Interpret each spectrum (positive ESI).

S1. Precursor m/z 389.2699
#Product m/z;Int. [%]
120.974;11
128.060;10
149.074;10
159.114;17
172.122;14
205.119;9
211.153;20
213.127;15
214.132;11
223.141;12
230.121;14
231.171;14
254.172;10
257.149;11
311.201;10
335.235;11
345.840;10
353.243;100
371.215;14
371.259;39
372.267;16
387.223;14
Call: Tentative composition C24H37O4+. Elutes at 4.0 min.

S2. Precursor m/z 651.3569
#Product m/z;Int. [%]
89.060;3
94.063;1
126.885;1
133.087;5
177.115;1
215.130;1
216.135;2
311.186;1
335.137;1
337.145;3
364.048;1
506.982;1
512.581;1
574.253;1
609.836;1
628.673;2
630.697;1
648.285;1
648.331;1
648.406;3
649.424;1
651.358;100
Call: Tentative composition C29H56NaO14+. Another ion of the same compound would help confirm this. Elutes at 4.1 min.

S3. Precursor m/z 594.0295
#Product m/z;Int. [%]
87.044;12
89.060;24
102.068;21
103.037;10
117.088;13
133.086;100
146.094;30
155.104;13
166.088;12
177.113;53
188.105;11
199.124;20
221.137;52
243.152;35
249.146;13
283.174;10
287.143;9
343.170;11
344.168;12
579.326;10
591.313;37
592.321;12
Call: Low-mass fragments fit 133.086 C6H13O3+, 89.060 C4H9O2+, 87.044 C4H7O2+. Possible markers: 133.086 (polyethylene glycol unit), 89.060 (polyethylene glycol unit). Elutes at 4.1 min.

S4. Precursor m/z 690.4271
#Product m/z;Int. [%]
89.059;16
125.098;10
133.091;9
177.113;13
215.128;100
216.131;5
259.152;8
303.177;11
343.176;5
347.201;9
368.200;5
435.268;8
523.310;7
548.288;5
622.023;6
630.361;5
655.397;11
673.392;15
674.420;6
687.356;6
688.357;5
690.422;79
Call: Tentative composition C31H64NO15+. Another ion of the same compound would help confirm this. Elutes at 4.1 min.

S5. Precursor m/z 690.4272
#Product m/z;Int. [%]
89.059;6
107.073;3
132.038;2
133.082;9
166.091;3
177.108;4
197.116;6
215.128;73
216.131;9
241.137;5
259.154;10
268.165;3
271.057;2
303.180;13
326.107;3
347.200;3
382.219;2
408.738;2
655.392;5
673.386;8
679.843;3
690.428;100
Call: Tentative composition C31H64NO15+. Another ion of the same compound would help confirm this. Elutes at 4.1 min.

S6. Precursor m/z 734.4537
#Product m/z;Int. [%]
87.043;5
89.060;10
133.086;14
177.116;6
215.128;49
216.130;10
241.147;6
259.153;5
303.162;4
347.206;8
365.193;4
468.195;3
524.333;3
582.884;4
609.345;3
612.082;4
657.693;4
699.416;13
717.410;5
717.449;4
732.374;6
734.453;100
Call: Ion C33H68NO16+, likely [M+NH4]+ of C33H64O16; structure open. A better scan would help confirm this. Elutes at 4.1 min.
Candidates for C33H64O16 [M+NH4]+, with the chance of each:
- O=C(O)CCCCCCCC(=O)OCCOCCOCCOCCOCCOCCOCCOCCOCCOCCOCCOCCO (in silico), p=16%
- not listed, p=84%
Peak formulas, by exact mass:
- 87.043 = C4H7O2+
- 89.060 = C4H9O2+
- 133.086 = C6H13O3+
- 215.128 = C11H19O4+
- 259.153 = C13H23O5+
- 347.206 = C17H31O7+
- 699.416 = C33H63O15+ (loss of H2O + NH3)
- 734.453 = C33H68NO16+ (precursor)

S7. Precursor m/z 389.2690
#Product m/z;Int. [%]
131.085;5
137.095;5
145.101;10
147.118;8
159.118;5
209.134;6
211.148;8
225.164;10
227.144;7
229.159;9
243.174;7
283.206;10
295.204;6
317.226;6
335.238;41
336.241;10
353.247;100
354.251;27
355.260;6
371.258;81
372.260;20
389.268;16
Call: [M+H-H2O]+ of C24H38O5; probably 7-Ketodeoxycholic acid, CC(CCC(=O)O)C1CCC2C3C(=O)CC4CC(O)CCC4(C)C3CC(O)C12C or a near isomer. Likely class: Steroids and steroid derivatives. Elutes at 4.2 min.
Candidates, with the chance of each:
- 7-Ketodeoxycholic acid, CC(CCC(=O)O)C1CCC2C3C(=O)CC4CC(O)CCC4(C)C3CC(O)C12C as [M+H-H2O]+, p=35%
- CC(CCC(=O)O)C1CCC2C3=CCC4CC(O)CCC4(C)C3=CC(O)C21C as [M+H]+, p=4%
- not listed, p=61%
Peak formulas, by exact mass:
- 131.085 = C10H11+
- 137.095 = C9H13O+
- 145.101 = C11H13+
- 211.148 = C16H19+
- 225.164 = C17H21+
- 229.159 = C16H21O+
- 243.174 = C17H23O+
- 283.206 = C20H27O+
- 295.204 = C21H27O+ (loss of C3H10O3)
- 317.226 = C24H29+ (loss of H8O4)
- 353.247 = C24H33O2+ (loss of 2 H2O)
- 371.258 = C24H35O3+ (loss of H2O)
- 389.268 = C24H37O4+ (precursor)

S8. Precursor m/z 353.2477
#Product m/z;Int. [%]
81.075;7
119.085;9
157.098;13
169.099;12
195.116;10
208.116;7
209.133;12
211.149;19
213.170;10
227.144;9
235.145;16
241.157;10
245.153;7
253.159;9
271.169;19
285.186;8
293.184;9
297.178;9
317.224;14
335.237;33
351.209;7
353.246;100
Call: The ion is C24H33O2+. Elutes at 4.2 min.

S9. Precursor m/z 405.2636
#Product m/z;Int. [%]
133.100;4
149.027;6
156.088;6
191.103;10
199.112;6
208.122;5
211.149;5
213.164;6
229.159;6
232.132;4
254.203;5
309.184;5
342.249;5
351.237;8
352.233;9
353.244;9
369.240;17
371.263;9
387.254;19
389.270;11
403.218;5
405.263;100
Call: Ion C24H37O5+, likely [M+H]+ of C24H36O5; structure open. Elutes at 4.2 min.

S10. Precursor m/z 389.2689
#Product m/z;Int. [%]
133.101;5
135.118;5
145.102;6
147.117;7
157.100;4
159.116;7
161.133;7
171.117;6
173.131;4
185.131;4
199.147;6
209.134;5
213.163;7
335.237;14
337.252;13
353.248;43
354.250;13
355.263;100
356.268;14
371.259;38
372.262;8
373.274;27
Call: The ion is C24H37O4+. Elutes at 4.2 min.

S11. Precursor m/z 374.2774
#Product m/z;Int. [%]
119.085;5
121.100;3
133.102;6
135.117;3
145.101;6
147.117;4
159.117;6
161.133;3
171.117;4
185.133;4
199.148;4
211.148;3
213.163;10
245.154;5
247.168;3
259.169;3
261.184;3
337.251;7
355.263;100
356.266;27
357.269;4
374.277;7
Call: Low-mass fragments fit 159.117 C12H15+, 145.101 C11H13+. Elutes at 4.2 min.

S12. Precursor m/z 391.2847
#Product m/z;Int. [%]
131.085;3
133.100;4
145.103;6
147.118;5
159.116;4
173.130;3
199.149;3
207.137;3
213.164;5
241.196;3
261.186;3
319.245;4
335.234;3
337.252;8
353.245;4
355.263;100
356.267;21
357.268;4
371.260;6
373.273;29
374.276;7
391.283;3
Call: [M+H-H2O]+ of C24H40O5; probably cholic acid, CC(CCC(=O)O)C1CCC2C3C(O)CC4CC(O)CCC4(C)C3CC(O)C12C or a near isomer. Elutes at 4.2 min.
Candidates, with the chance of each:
- cholic acid, CC(CCC(=O)O)C1CCC2C3C(O)CC4CC(O)CCC4(C)C3CC(O)C12C as [M+H-H2O]+, p=36%
- CC(CCC(=O)O)C1CCC2C3CCC4CC(O)CCC4(C)C34OC4CC12C as [M+H]+, p=4%
- 3beta-Hydroxy-11-oxo-5beta-cholan-24-oic Acid, CC(CCC(=O)O)C1CCC2C3CCC4CC(O)CCC4(C)C3C(=O)CC12C as [M+H]+, p=4%
- CC(CCC(=O)O)C1CCC2C3C(O)CC4CC(O)CCC4(C)C3C(O)CC12C as [M+H-H2O]+, p=4%
- 3alpha,12alpha,15alpha-Trihydroxy-5beta-cholan-24-oic Acid, CC(CCC(=O)O)C1CC(O)C2C3CCC4CC(O)CCC4(C)C3CC(O)C12C as [M+H-H2O]+, p=4%
- not listed, p=48%
Peak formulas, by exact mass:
- 133.100 = C10H13+
- 213.164 = C16H21+
- 337.252 = C24H33O+ (loss of 3 H2O)
- 355.263 = C24H35O2+ (loss of 2 H2O)
- 373.273 = C24H37O3+ (loss of H2O)
- 391.283 = C24H39O4+ (precursor)

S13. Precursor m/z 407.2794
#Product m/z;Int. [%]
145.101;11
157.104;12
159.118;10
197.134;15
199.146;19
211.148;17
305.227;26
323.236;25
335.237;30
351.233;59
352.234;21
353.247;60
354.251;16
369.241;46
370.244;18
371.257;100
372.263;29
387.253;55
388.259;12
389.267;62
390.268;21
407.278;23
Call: The ion is C24H39O5+. Elutes at 4.2 min.

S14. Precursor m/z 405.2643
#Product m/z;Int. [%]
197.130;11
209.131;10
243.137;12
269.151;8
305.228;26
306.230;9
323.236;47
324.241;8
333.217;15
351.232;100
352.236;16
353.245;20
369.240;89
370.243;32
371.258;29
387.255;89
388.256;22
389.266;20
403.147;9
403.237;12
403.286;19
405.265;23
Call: The ion is C24H37O5+. A better scan would help confirm this. Elutes at 4.3 min.

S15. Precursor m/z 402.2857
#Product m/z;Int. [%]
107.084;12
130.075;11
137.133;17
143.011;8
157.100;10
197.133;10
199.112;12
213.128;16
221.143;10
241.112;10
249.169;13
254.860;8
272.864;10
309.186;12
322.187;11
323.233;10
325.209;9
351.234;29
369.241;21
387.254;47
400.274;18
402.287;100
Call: Low-mass fragments fit 157.100 C12H13+, 137.133 C10H17+. Elutes at 4.3 min.

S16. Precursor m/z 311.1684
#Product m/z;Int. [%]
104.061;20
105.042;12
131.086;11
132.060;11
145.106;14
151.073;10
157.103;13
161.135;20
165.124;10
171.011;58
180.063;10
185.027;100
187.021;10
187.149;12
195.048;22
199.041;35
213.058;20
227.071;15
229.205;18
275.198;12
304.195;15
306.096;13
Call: Tentative composition C17H27O3S+. A better scan would help confirm this. Elutes at 4.3 min.
Peak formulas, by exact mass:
- 131.086 = C10H11+
- 161.135 = C9H21S+
- 171.011 = C7H7O3S+
- 185.027 = C8H9O3S+
- 195.048 = C10H11O2S+
- 213.058 = C10H13O3S+ (loss of C7H14)

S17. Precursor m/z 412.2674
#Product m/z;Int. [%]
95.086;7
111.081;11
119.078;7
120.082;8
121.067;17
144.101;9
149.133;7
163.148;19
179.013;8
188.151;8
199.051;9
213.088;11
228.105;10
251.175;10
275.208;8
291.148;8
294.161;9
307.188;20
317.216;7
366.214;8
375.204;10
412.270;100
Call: Low-mass fragments fit 163.148 C12H19+, 95.086 C7H11+. Elutes at 4.3 min.

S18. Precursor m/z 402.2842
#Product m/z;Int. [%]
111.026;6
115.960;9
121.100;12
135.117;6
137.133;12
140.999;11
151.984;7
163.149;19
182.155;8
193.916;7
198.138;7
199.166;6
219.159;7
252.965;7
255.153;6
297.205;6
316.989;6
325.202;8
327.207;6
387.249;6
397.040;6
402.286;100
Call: Low-mass fragments fit 137.133 C10H17+, 135.117 C10H15+. Elutes at 4.3 min.

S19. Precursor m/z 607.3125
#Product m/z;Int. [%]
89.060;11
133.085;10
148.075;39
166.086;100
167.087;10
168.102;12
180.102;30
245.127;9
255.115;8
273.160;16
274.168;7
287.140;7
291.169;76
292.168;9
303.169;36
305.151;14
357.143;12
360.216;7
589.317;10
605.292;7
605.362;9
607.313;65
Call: Tentative composition C33H43N4O7+. Elutes at 4.3 min.
Peak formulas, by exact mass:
- 148.075 = C9H10NO+
- 166.086 = C9H12NO2+
- 168.102 = C9H14NO2+
- 180.102 = C10H14NO2+
- 245.127 = C14H17N2O2+
- 291.169 = C16H23N2O3+
- 303.169 = C17H23N2O3+
- 305.151 = C19H19N3O+•
- 357.143 = C19H21N2O5+
- 360.216 = C21H30NO4+
- 607.313 = C33H43N4O7+ (precursor)

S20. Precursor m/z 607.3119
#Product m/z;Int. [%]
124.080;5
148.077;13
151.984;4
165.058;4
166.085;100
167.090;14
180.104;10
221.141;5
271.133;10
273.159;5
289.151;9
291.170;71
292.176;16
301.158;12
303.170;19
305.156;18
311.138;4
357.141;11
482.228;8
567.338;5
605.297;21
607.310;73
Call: Tentative composition C33H43N4O7+. Elutes at 4.4 min.
Peak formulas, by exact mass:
- 166.085 = C9H12NO2+
- 271.133 = C17H19O3+
- 273.159 = C16H21N2O2+
- 289.151 = C11H21N4O5+
- 291.170 = C16H23N2O3+
- 301.158 = C22H21O+
- 303.170 = C17H23N2O3+
- 311.138 = C18H19N2O3+
- 357.141 = C14H21N4O7+
- 482.228 = C26H32N3O6+
- 607.310 = C33H43N4O7+ (precursor)

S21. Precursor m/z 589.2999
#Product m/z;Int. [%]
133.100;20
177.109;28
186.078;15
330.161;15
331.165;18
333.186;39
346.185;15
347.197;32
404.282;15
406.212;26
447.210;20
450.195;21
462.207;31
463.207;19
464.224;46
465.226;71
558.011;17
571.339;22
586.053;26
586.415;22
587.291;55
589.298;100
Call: Tentative composition C33H41N4O6+. A better scan would help confirm this. Elutes at 4.4 min.
Peak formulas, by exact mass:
- 133.100 = C10H13+
- 186.078 = C11H10N2O+•
- 330.161 = C23H22O2+•
- 331.165 = C18H23N2O4+
- 347.197 = C19H27N2O4+
- 404.282 = C27H36N2O+•
- 406.212 = C24H28N3O3+
- 462.207 = C31H28NO3+
- 463.207 = C26H29N3O5+•
- 465.226 = C28H33O6+
- 589.298 = C33H41N4O6+ (precursor)

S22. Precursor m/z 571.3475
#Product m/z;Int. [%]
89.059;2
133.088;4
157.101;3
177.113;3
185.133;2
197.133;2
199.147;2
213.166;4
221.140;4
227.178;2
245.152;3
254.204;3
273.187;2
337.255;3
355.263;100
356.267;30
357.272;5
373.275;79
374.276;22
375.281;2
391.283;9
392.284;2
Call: The ion is C30H51O10+. Much of the strong signal is not assigned to this ion. Elutes at 4.4 min.

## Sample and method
Organism or sample type: Homo sapiens
Mass spectrometer: maXis impact HD
Method: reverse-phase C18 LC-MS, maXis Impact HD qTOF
Material: stool (fecal swab)
Extract: 90% ethanol-water
Title: American Gut Phase 1 - Metabolomics
Keywords: human, stool, fecal, metabolome
